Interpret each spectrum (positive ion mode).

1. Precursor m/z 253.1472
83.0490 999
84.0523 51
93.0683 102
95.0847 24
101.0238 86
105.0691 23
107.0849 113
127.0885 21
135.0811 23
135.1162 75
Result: Tentative formulas, best first: C15H17N4+ 0.32; C14H21O4+ 0.13; C11H25O4S+ 0.10. Observed at 9.3 min.

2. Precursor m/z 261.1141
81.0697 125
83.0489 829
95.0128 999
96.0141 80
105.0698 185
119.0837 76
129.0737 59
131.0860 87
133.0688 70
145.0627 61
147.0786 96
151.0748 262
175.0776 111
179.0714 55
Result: Assigned ions: 151.0748 C9H11O2+, 105.0698 C8H9+, 95.0128 C5H3O2+, 83.0489 C5H7O+. C15H17O4+; most likely C15H16O4 as [M+H]+. No structure assigned. Estimated probability 0.86. Observed at 9.3 min.
Ranked candidates for C15H16O4 [M+H]+: 1-(furan-3-yl)-4,8-dimethylnona-4,7-diene-1,3,6-trione, CC(C)=CC(=O)C=C(C)C(=O)CC(=O)c1ccoc1 (15%); CC(C)=CC(=O)CC1(C)OC(c2ccoc2)=CC1=O (3%); other (82%)

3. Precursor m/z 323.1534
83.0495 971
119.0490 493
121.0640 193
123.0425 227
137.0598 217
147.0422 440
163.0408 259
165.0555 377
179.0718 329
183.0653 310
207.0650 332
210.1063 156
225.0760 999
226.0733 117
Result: Tentative formulas, best first: C18H19N4O2+ 0.13. Observed at 9.3 min.

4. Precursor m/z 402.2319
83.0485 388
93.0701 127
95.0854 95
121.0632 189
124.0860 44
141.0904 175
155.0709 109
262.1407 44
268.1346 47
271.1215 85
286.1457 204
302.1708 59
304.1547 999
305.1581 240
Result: Fragments with one fitting formula: 95.0854 C7H11+, 93.0701 C7H9+. Observed at 9.3 min.

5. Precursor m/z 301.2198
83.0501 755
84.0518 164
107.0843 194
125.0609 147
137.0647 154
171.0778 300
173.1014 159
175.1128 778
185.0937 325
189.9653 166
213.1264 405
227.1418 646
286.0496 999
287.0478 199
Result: Fragments with one fitting formula: 125.0609 C7H9O2+, 83.0501 C5H7O+. Observed at 9.5 min.

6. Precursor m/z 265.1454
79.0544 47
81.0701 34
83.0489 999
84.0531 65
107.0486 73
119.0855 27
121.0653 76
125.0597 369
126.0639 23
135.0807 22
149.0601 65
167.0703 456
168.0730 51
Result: C15H21O4+; most likely C15H20O4 as [M+H]+. No structure assigned. Estimated probability 0.82. Observed at 9.5 min.

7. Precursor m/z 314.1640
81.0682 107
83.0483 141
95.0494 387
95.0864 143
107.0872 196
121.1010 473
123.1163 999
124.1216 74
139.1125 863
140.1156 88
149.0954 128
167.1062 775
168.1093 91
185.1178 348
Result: Ion formula probably C15H24NO6+. Estimated probability 0.53. Observed at 9.6 min.

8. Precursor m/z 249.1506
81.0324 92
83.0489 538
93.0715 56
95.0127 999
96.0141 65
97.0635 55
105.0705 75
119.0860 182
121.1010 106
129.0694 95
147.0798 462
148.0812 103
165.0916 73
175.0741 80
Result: C15H21O3+; most likely C15H20O3 as [M+H]+. No structure assigned. Estimated probability 0.80. Observed at 9.7 min.
Ranked candidates: 1-(furan-3-yl)-4,8-dimethylnon-7-ene-1,6-dione, CC(C)=CC(=O)CC(C)CCC(=O)c1ccoc1 as [M+H]+ (31%); Athanagrandione, CC(C)CC(=O)CC(C)(O)CCC(=O)c1ccoc1 as [M+H-H2O]+ (17%); other (52%)

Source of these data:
The study covers: Myoporeae, Eremophila, Bontia daphnoides, Myoporum
MS platform: micrOTOF-Q II
Sample: material: leaf extract
Data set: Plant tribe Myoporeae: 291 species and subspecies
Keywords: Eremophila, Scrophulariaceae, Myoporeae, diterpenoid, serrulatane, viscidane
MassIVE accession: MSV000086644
